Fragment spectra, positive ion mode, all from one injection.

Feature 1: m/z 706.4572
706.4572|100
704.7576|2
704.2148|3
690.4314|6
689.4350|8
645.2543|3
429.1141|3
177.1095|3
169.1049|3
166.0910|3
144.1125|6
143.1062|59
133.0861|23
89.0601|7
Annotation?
Best ion formula, uncertain: C32H68NO15+. tR 4.5 min.
Peaks: 706.4572: C32H68NO15+ (precursor); 143.1062: C8H15O2+; 89.0601: C4H9O2+

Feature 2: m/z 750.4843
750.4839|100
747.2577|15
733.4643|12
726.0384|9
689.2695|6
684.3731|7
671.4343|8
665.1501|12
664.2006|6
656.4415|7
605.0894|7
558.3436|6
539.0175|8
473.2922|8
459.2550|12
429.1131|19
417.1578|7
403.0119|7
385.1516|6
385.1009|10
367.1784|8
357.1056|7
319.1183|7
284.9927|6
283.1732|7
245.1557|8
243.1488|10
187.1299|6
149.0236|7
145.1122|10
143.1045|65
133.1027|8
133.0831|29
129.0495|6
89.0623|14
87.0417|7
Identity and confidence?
Best ion formula, uncertain: C34H72NO16+. A better scan would help confirm this. Some main peaks are unassigned, so the spectrum may be mixed. tR 4.5 min.

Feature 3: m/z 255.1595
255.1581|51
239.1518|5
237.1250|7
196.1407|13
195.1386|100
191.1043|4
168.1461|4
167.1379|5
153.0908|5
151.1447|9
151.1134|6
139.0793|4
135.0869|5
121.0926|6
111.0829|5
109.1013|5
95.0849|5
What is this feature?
Likely formula C14H22O4 ([M+H]+, ion C14H23O4+). A better scan would help confirm this. tR 4.5 min.
Peaks: 255.1581: C14H23O4+ (precursor); 195.1386: C12H19O2+ loss of C2H4O2; 153.0908: C9H13O2+ loss of C5H10O2; 109.1013: C8H13+ loss of C6H10O4; 95.0849: C7H11+ loss of C7H12O4

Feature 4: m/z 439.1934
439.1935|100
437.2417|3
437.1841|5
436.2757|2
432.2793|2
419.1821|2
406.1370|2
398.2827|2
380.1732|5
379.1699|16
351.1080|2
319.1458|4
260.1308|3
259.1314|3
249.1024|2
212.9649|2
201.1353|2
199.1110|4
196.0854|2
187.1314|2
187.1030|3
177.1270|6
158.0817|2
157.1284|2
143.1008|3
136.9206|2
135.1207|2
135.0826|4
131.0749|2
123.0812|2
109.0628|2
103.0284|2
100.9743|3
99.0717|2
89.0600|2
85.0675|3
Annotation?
Composition C20H32NaO9+; not identified further. A better scan would help confirm this. tR 4.6 min.

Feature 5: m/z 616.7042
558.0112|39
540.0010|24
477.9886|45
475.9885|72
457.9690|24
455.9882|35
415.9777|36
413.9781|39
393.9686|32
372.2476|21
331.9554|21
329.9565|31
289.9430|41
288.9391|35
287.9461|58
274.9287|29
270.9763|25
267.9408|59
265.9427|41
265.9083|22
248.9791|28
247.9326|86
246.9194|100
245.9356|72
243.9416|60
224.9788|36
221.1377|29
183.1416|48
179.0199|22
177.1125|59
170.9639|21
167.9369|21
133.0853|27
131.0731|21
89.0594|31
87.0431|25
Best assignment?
By mass alone: 89.0594 C4H9O2+, 87.0431 C4H7O2+. Formula: undetermined. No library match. tR 4.6 min.

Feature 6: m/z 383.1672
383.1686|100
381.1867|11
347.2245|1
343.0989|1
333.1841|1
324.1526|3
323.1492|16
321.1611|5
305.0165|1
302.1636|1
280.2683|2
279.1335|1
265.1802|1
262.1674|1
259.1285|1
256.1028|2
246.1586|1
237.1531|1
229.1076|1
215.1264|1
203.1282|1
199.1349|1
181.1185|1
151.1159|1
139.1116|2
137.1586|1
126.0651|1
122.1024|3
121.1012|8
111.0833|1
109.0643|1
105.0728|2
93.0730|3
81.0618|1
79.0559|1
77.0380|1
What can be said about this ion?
Best ion formula, uncertain: C17H28NaO8+. tR 4.6 min.
Peaks: 383.1686: C17H28NaO8+ (precursor); 323.1492: C17H23O6+ loss of H5NaO2; 265.1802: C16H25O3+ loss of CH3NaO5; 259.1285: C14H20NaO3+ loss of C3H8O5; 229.1076: C11H17O5+ loss of C6H11NaO3; 215.1264: C11H19O4+ loss of C6H9NaO4; 203.1282: C10H19O4+ loss of C7H9NaO4; 181.1185: C9H18NaO2+; 139.1116: C9H15O+; 121.1012: C9H13+; 109.0643: C7H9O+; 77.0380: C6H5+

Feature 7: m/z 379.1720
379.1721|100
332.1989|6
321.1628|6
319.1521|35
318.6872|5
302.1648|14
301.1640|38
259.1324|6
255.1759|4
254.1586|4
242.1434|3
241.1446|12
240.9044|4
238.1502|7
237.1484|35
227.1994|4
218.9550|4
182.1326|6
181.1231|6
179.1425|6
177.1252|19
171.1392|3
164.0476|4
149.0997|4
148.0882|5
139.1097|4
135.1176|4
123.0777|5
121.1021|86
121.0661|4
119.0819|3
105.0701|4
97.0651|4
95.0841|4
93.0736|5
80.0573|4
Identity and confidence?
Best ion formula, uncertain: C18H28NaO7+. A better scan would help confirm this. tR 4.6 min.
Peaks: 379.1721: C18H28NaO7+ (precursor); 319.1521: C16H24NaO5+ loss of C2H4O2; 301.1640: C15H25O6+ loss of C3H3NaO; 259.1324: C16H19O3+ loss of C2H9NaO4; 237.1484: C14H21O3+ loss of C4H7NaO4; 227.1994: C14H27O2+ loss of C4HNaO5; 179.1425: C12H19O+; 177.1252: C10H18NaO+; 139.1097: C7H16NaO+; 135.1176: C10H15+; 123.0777: C6H12NaO+; 105.0701: C8H9+; 97.0651: C6H9O+

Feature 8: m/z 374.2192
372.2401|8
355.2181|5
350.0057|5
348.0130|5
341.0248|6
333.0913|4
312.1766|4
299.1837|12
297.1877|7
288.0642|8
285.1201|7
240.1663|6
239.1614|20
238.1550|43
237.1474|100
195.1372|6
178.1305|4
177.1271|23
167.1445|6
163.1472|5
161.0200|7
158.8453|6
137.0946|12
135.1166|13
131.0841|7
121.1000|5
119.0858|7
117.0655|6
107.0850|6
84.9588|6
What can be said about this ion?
Best ion formula, uncertain: C18H32NO7+. A better scan would help confirm this. tR 4.6 min.
Peaks: 299.1837: C16H27O5+ loss of C2H5NO2; 238.1550: C14H22O3+•; 237.1474: C14H21O3+ loss of C4H11NO4; 195.1372: C12H19O2+ loss of C6H13NO5; 177.1271: C12H17O+ loss of C6H15NO6; 163.1472: C12H19+; 135.1166: C10H15+; 121.1000: C9H13+; 119.0858: C9H11+; 107.0850: C8H11+

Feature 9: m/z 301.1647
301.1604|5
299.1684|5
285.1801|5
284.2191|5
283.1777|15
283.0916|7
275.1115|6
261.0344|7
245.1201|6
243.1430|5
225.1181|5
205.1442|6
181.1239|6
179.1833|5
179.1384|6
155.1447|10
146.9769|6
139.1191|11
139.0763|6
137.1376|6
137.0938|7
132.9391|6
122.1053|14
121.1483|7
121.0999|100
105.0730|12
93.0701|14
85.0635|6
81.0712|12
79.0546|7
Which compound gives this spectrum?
Likely formula C15H24O6 ([M+H]+, ion C15H25O6+). tR 4.6 min.
Peaks: 301.1604: C15H25O6+ (precursor); 205.1442: C10H21O4+ loss of C5H4O2; 121.0999: C9H13+ loss of C6H12O6; 93.0701: C7H9+; 79.0546: C6H7+

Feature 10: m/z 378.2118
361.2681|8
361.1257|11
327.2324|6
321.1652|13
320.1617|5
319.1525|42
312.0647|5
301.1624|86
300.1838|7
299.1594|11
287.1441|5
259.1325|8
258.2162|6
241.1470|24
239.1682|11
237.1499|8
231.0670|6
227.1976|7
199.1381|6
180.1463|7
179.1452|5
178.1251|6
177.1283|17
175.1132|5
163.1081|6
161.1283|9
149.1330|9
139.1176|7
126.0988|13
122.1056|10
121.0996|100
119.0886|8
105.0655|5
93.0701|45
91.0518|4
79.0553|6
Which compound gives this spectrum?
Best ion formula, uncertain: C17H32NO8+. A better scan would help confirm this. tR 4.6 min.

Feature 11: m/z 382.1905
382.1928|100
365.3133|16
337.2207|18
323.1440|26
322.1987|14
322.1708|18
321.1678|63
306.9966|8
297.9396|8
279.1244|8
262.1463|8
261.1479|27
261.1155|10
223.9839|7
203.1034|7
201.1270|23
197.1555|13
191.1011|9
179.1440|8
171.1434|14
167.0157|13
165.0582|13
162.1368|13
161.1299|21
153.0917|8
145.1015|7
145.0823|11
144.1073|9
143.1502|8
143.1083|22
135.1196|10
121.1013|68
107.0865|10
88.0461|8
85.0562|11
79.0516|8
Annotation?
Best ion formula, uncertain: C18H30NaO7+. The selected precursor is its M+1 isotope peak. tR 4.7 min.

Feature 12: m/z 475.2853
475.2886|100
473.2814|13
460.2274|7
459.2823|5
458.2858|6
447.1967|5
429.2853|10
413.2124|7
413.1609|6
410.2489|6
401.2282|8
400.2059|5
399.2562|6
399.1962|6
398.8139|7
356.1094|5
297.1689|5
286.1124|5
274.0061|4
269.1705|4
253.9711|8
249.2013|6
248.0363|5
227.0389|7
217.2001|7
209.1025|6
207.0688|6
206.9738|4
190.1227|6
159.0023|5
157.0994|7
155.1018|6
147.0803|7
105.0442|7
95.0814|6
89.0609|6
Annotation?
Best ion formula, uncertain: C28H43O4S+. A better scan would help confirm this. tR 4.7 min.

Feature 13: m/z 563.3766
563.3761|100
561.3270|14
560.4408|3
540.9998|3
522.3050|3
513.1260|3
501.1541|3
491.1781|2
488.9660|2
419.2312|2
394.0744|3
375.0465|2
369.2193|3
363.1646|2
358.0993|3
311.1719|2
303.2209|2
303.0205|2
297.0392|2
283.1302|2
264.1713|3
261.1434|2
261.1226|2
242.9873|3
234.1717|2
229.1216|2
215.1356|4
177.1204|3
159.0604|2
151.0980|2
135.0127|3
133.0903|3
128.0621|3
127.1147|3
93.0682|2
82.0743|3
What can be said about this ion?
Composition C27H56NaO10+; not identified further. This ion alone may not settle the call. tR 4.7 min.

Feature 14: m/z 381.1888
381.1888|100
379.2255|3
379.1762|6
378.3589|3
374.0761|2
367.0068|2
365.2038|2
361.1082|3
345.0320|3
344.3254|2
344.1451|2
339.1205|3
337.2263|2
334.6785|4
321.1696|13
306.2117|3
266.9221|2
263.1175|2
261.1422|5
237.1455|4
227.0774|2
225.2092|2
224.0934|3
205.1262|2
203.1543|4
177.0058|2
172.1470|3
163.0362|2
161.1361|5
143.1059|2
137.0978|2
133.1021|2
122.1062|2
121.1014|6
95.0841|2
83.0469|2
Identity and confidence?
Composition C18H30NaO7+; not identified further. A better scan would help confirm this. tR 4.7 min.

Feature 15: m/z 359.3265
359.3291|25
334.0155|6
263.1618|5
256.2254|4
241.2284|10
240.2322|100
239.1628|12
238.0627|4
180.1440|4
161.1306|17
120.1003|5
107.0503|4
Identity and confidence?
[M]+ of C20H43N2O3; a weak lead is CCCCCCCCCCCC(=O)NCCC[N+](C)(C)CC(O)CO or something close to it. Likely class: Fatty Acyls. A better scan would help confirm this. tR 4.7 min.
Peaks: 359.3291: C20H43N2O3+ (precursor); 256.2254: C15H30NO2+ loss of C5H13NO; 241.2284: C14H29N2O+ loss of C6H14O2; 240.2322: C15H30NO+ loss of C5H13NO2
Structure candidates for C20H43N2O3 [M]+, most likely first: 0.68 CCCCCCCCCCCC(=O)NCCC[N+](C)(C)CC(O)CO; 0.32 other

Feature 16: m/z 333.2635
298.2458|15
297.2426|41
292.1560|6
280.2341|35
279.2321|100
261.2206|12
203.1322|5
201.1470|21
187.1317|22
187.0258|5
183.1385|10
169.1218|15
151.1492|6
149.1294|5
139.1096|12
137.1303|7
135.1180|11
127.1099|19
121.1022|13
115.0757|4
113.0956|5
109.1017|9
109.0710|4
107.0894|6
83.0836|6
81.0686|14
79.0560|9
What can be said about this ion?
Likely formula C18H36O5 ([M+H]+, ion C18H37O5+). A better scan would help confirm this. tR 4.8 min.
Peaks: 297.2426: C18H33O3+ loss of 2 H2O; 279.2321: C18H31O2+ loss of 3 H2O; 261.2206: C18H29O+ loss of H8O4; 201.1470: C11H21O3+ loss of C7H16O2; 187.1317: C10H19O3+ loss of C8H18O2; 183.1385: C11H19O2+ loss of C7H18O3; 169.1218: C10H17O2+ loss of C8H20O3; 115.0757: C6H11O2+; 113.0956: C7H13O+; 109.1017: C8H13+
Structure candidates for C18H36O5 [M+H]+, most likely first: 0.13 Isophloionolic acid, O=C(O)CCCCCCCC(O)C(O)CCCCCCCCO; 0.05 9,10,13-trihydroxystearic acid, CCCCCC(O)CCC(O)C(O)CCCCCCCC(=O)O; 0.04 9,10,12-trihydroxyoctadecanoic acid, CCCCCCC(O)CC(O)C(O)CCCCCCCC(=O)O; 0.78 other

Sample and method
Source: Homo sapiens
Instrument: maXis
Study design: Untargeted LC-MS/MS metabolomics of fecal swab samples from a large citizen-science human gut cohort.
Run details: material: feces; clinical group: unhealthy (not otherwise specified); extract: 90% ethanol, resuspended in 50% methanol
Title: AmericanGut3K dataset
